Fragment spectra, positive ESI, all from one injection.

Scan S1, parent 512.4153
- (57.0701, 21%) [C4H9+]
- (71.0856, 19%) [C5H11+]
- (73.0648, 5%) [C4H9O+]
- (85.1011, 13%) [C6H13+]
- (87.0439, 4%) [C4H7O2+]
- (89.0596, 100%) [C4H9O2+]
- (133.0858, 55%) [C6H13O3+]
- (177.1120, 17%) [C8H17O4+]
- (327.2009, 14%) [C14H31O8+]
- (495.3888, 7%) [C26H55O8+]
Result: Tentatively Dodecylheptaglycol, CCCCCCCCCCCCOCCOCCOCCOCCOCCOCCOCCO or a related isomer (C26H54O8, [M+NH4]+). Class: Organooxygen compounds. tR 660 s.
Chance of each structure for C26H54O8 [M+NH4]+: Dodecylheptaglycol, CCCCCCCCCCCCOCCOCCOCCOCCOCCOCCOCCO, p=0.43; none of these, p=0.57

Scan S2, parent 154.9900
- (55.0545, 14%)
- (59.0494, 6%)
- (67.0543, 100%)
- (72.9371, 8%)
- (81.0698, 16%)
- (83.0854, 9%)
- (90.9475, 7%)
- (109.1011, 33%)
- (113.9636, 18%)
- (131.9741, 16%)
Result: Probably not a sample metabolite as such: iron adduct ion, FeC4H7N2O+. tR 652 s.

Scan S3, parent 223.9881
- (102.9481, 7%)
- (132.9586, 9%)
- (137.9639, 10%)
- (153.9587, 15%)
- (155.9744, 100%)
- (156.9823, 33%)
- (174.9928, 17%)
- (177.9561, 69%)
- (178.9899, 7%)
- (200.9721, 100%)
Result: Reads as inorganic or metal-containing ion. tR 653 s.

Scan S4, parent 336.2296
- (57.0701, 95%) [C4H9+]
- (71.0855, 71%) [C5H11+]
- (85.1010, 64%) [C6H13+]
- (89.0596, 98%)
- (99.1167, 13%) [C7H15+]
- (133.0856, 23%)
- (151.0963, 100%)
- (220.1306, 70%)
- (225.0423, 12%)
- (319.2838, 27%)
Result: The ion is C18H35KNO2+. Another ion of the same compound would help confirm this. tR 644 s.

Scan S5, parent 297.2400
- (57.0701, 7%) [C4H9+]
- (69.0699, 8%) [C5H9+]
- (81.0698, 11%) [C6H9+]
- (95.0854, 12%) [C7H11+]
- (97.1010, 7%) [C7H13+]
- (100.0755, 12%)
- (109.1012, 7%) [C8H13+]
- (121.1012, 7%) [C9H13+]
- (279.2316, 8%)
- (297.2398, 100%) [C16H34NaO3+ (precursor)]
Result: Tentatively 2-(2-dodecoxyethoxy)ethanol, CCCCCCCCCCCCOCCOCCO or a related isomer (C16H34O3, [M+Na]+). Class: Organooxygen compounds. Another ion of the same compound would help confirm this. tR 653 s.

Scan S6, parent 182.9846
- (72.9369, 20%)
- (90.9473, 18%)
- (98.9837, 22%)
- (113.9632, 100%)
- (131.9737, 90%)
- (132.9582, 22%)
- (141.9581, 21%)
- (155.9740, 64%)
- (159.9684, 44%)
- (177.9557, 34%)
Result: Probably not a sample metabolite as such: iron adduct ion, FeC5H7N2O2+. tR 635 s.

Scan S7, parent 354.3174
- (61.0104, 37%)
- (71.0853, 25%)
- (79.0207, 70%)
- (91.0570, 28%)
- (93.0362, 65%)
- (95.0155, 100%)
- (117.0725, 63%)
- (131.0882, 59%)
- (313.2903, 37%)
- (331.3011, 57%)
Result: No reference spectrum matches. Formula: undetermined. tR 633 s.

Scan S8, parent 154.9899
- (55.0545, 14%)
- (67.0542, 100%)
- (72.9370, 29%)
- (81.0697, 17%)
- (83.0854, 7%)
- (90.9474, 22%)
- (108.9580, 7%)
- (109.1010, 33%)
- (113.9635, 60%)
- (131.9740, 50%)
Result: Probably not a sample metabolite as such: iron adduct ion, FeC4H7N2O+. tR 628 s.

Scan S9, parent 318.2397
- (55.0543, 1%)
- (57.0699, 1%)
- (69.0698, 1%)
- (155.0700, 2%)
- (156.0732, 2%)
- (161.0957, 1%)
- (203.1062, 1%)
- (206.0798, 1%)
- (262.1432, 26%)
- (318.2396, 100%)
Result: The ion is C18H33NNaO2+. Another ion of the same compound would help confirm this. tR 630 s.

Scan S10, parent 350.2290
- (81.0183, 8%) [CH5O4+]
- (94.0256, 4%)
- (192.0987, 23%) [C9H15NNaO2+]
- (194.1142, 12%) [C9H17NNaO2+]
- (210.1092, 100%) [C9H17NNaO3+]
- (350.2302, 40%) [C18H33NNaO4+ (precursor)]
Result: C18H33NNaO4+; most likely C18H33NO4 as [M+Na]+. No structure assigned. tR 634 s.

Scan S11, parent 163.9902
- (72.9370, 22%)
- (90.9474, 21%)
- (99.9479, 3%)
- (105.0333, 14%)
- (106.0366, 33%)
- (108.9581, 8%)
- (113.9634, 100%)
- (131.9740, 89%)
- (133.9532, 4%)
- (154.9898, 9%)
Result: Reads as inorganic or metal-containing ion. tR 628 s.

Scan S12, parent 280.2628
- (67.0542, 55%) [C5H7+]
- (69.0698, 67%) [C5H9+]
- (81.0696, 94%) [C6H9+]
- (83.0852, 68%) [C6H11+]
- (95.0852, 100%) [C7H11+]
- (109.1009, 67%) [C8H13+]
- (150.0262, 57%)
- (245.2255, 77%) [C18H29+]
- (263.2361, 81%) [C18H31O+]
- (280.2623, 92%) [C18H34NO+ (precursor)]
Result: Tentatively the lipid FA 18:2 amide (C18H33NO, [M+H]+). tR 646 s.

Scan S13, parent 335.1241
- (57.0698, 1%) [C4H9+]
- (58.0650, 1%)
- (71.0853, 2%) [C5H11+]
- (80.9476, 1%)
- (91.0537, 3%) [C7H7+]
- (92.0569, 2%)
- (95.0849, 3%) [C7H11+]
- (109.1009, 1%) [C8H13+]
- (181.1691, 2%)
- (335.1239, 100%) [C19H20NaO4+ (precursor)]
Result: Likely Benzyl butyl phthalate, CCCCOC(=O)c1ccccc1C(=O)OCc1ccccc1 or a close isomer (C19H20O4, [M+Na]+). Class: Benzene and substituted derivatives. Another ion of the same compound would help confirm this. tR 635 s.

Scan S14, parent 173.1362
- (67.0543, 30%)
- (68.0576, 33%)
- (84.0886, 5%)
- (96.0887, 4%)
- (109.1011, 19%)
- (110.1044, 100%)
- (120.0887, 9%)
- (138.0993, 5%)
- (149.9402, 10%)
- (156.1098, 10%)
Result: The ion is C9H18NO2+. The selected precursor is its M+1 isotope peak. tR 657 s.

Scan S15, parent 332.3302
- (58.0653, 15%) [C3H8N+]
- (91.0539, 62%) [C7H7+]
- (119.0851, 7%) [C9H11+]
- (181.1001, 2%)
- (240.0596, 1%)
- (240.2678, 22%) [C16H34N+]
- (296.3302, 2%)
- (332.3319, 100%) [C23H42N+ (precursor)]
Result: Likely Benzyl-dimethyl-tetradecylammonium, CCCCCCCCCCCCCC[N+](C)(C)Cc1ccccc1 or a close isomer (C23H42N, [M]+). Class: Benzene and substituted derivatives. tR 646 s.
Chance of each structure for C23H42N [M]+: Benzyl-dimethyl-tetradecylammonium, CCCCCCCCCCCCCC[N+](C)(C)Cc1ccccc1, p=0.79; none of these, p=0.21

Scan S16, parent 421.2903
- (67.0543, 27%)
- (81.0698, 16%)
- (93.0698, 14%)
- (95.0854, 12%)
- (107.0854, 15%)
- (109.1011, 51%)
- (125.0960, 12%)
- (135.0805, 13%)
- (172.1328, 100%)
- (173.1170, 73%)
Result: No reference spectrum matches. Formula candidates: C20H41N2O7+, score 0.52. Under C20H41N2O7+: assigned ions: 173.1170 C9H17O3+, 172.1328 C9H18NO2+, 135.0805 C9H11O+, 125.0960 C8H13O+, 109.1011 C8H13+, 107.0854 C8H11+, 95.0854 C7H11+, 93.0698 C7H9+, 81.0698 C6H9+, 67.0543 C5H7+. tR 614 s.

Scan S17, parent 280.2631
- (67.0543, 54%) [C5H7+]
- (69.0698, 72%) [C5H9+]
- (81.0697, 100%) [C6H9+]
- (83.0853, 58%) [C6H11+]
- (95.0853, 97%) [C7H11+]
- (109.1009, 70%) [C8H13+]
- (224.0784, 53%)
- (245.2257, 74%) [C18H29+]
- (263.2364, 80%) [C18H31O+]
- (280.2630, 72%) [C18H34NO+ (precursor)]
Result: Tentatively the lipid FA 18:2 amide (C18H33NO, [M+H]+). tR 615 s.

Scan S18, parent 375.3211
- (55.0545, 56%) [C4H7+]
- (57.0702, 29%) [C4H9+]
- (67.0543, 42%) [C5H7+]
- (83.0854, 92%) [C6H11+]
- (97.1011, 100%) [C7H13+]
- (107.0856, 29%) [C8H11+]
- (109.1011, 65%) [C8H13+]
- (125.0960, 65%) [C8H13O+]
- (142.1223, 58%) [C8H16NO+]
- (173.1169, 56%) [C9H17O3+]
Result: Tentative composition C20H43N2O4+. Another ion of the same compound would help confirm this. tR 656 s.

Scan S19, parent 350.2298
- (192.0993, 27%) [C9H15NNaO2+]
- (210.1098, 100%) [C9H17NNaO3+]
- (350.2297, 34%) [C18H33NNaO4+ (precursor)]
Result: C18H33NNaO4+; most likely C18H33NO4 as [M+Na]+. No structure assigned. tR 656 s.

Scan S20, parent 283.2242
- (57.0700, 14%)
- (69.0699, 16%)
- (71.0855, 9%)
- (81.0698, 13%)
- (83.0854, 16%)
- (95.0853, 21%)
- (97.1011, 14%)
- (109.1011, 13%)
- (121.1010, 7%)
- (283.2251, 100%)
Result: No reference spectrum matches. Formula candidates: C15H32NaO3+, score 0.17. tR 650 s.

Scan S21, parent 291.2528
- (57.0701, 32%) [C4H9+]
- (71.0855, 33%) [C5H11+]
- (73.0648, 3%)
- (83.0853, 4%)
- (85.1011, 27%) [C6H13+]
- (89.0595, 100%)
- (107.0703, 8%) [C4H11O3+]
- (121.1012, 4%) [C9H13+]
- (133.0857, 14%)
- (151.0963, 21%) [C6H15O4+]
Result: Tentatively 2-[2-(2-decoxyethoxy)ethoxy]ethanol, CCCCCCCCCCOCCOCCOCCO or a related isomer (C16H34O4, [M+H]+). Class: Organooxygen compounds. tR 622 s.
Chance of each structure for C16H34O4 [M+H]+: 2-[2-(2-decoxyethoxy)ethoxy]ethanol, CCCCCCCCCCOCCOCCOCCO, p=0.53; 2-[2-(2-decan-2-yloxyethoxy)ethoxy]ethanol, CCCCCCCCC(C)OCCOCCOCCO, p=0.04; none of these, p=0.43

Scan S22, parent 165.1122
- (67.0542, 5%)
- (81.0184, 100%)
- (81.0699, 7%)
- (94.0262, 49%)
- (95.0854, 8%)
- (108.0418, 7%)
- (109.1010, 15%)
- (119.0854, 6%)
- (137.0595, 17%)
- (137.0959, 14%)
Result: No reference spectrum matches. Formula candidates: C7H17O4+, score 0.56. Top candidate: [M+H]+ of C7H16O4. Under C7H17O4+: peaks explained: 81.0699 C6H9+, 81.0184 CH5O4+, 67.0542 C5H7+. tR 656 s.

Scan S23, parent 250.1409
- (57.0700, 2%)
- (90.9763, 3%)
- (100.0753, 2%)
- (138.0549, 9%) [C7H8NO2+]
- (204.1354, 78%) [C11H19NNaO+]
- (206.1505, 3%)
- (250.1406, 100%) [C12H21NNaO3+ (precursor)]
Result: C12H21NNaO3+; most likely C12H21NO3 as [M+Na]+. No structure assigned. Class: Carboxylic acids and derivatives. tR 636 s.

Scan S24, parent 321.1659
- (57.0701, 100%) [C4H9+]
- (72.0443, 11%) [C3H6NO+]
- (100.0755, 58%) [C5H10NO+]
- (156.1380, 77%) [C9H18NO+]
Result: C14H29N2O2S2+; most likely C14H28N2O2S2 as [M+H]+. No structure assigned. Another ion of the same compound would help confirm this. tR 641 s.

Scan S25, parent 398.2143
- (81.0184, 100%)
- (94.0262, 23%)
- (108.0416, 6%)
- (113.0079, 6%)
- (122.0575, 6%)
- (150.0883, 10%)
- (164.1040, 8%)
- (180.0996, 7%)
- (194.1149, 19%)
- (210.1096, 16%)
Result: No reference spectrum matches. Formula candidates: C18H31F3NO5+, score 0.23. tR 649 s.

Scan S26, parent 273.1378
- (106.0647, 13%) [C7H8N+]
- (107.0725, 5%)
- (163.1474, 2%)
- (166.0645, 6%) [C12H8N+]
- (167.0723, 38%) [C12H9N+•]
- (180.0800, 69%) [C13H10N+]
- (181.0880, 49%) [C13H11N+•]
- (195.0913, 2%)
- (258.1137, 4%)
- (273.1376, 100%) [C19H17N2+ (precursor)]
Result: Tentative composition C19H17N2+. tR 633 s.
Chance of each structure for C19H16N2 [M+H]+: N-methyl-N-phenylcarbazol-9-amine, CN(c1ccccc1)n1c2ccccc2c2ccccc21, p=0.44; none of these, p=0.56

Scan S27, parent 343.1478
- (57.0701, 36%) [C4H9+]
- (72.0443, 2%) [C3H6NO+]
- (100.0755, 10%) [C5H10NO+]
- (156.1379, 7%) [C9H18NO+]
- (187.0091, 3%)
- (243.0719, 2%)
- (343.1477, 100%) [C14H28N2NaO2S2+ (precursor)]
Result: C14H28N2NaO2S2+; most likely C14H28N2O2S2 as [M+Na]+. No structure assigned. tR 641 s.
Chance of each structure for C14H28N2O2S2 [M+Na]+: CCCCN(CCCC)C(=O)SSC(=O)N(CC)CC (in silico), p=0.20; none of these, p=0.80

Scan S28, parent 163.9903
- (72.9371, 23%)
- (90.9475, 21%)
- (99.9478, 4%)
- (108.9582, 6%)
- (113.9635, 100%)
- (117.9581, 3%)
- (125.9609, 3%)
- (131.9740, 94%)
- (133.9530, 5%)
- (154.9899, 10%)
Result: Reads as inorganic or metal-containing ion. tR 651 s.

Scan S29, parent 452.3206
- (57.0701, 19%) [C4H9+ (*CCCC)]
- (89.0595, 100%) [C4H9O2+]
- (101.0959, 21%) [C6H13O+ (*CCOCCCC)]
- (107.0701, 21%) [C4H11O3+]
- (145.1221, 68%) [C8H17O2+ (*CCOCCOCCCC)]
- (155.0700, 87%) [C8H11O3+]
- (163.1325, 87%) [C8H19O3+ (*OCCOCCOCCCC)]
- (217.1067, 28%) [C10H17O5+]
- (255.1586, 19%)
- (317.1951, 38%)
Result: [M+NH4]+ of C22H42O8, probably Bis[2-(2-butoxyethoxy)ethyl] hexandioate, CCCCOCCOCCOC(=O)CCCCC(=O)OCCOCCOCCCC. tR 648 s.
Chance of each structure for C22H42O8 [M+NH4]+: Bis[2-(2-butoxyethoxy)ethyl] hexandioate, CCCCOCCOCCOC(=O)CCCCC(=O)OCCOCCOCCCC, p=0.71; none of these, p=0.29

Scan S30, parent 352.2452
- (81.0184, 100%) [CH5O4+]
- (94.0262, 20%) [C3H5NNaO+]
- (108.0417, 7%) [C4H7NNaO+]
- (122.0574, 5%) [C5H9NNaO+]
- (136.0732, 4%) [C6H11NNaO+]
- (150.0888, 15%) [C7H13NNaO+]
- (165.1123, 18%) [C7H17O4+]
- (180.0993, 10%) [C8H15NNaO2+]
- (194.1148, 65%) [C9H17NNaO2+]
- (210.1100, 11%) [C9H17NNaO3+]
Result: C18H35NNaO4+; most likely C18H35NO4 as [M+Na]+. No structure assigned. tR 644 s.
Chance of each structure for C18H35NO4 [M+Na]+: CCCCCCCCC1OOC(CCCCCCCC(N)=O)O1 (in silico), p=0.19; none of these, p=0.81

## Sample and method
Method: laboratory 16
Run type: blank
Data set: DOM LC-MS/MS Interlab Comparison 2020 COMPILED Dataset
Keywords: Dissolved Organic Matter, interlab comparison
